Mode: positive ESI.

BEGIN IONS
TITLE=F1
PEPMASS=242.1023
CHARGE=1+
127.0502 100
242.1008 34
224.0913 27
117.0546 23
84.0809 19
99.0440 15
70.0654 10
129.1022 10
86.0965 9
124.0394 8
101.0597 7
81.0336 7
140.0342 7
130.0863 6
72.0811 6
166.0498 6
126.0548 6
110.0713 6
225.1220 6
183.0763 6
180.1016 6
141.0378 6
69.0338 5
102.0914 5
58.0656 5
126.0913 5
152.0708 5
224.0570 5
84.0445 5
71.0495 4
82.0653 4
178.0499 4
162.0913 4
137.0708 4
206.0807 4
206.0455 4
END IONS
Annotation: Ion formula probably C11H16NO5+. A better scan would help confirm this. Retention time: 28 s.

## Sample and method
Organism: Mus musculus
Mass spectrometer: Q Exactive
Study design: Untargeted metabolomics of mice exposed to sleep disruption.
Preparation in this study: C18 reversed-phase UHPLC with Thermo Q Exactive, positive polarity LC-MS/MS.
Treatment: sleep disruption (group not specified)
Method: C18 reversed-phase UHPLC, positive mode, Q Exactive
Strain: C57BL/6N
Project: ONR MouseStudy
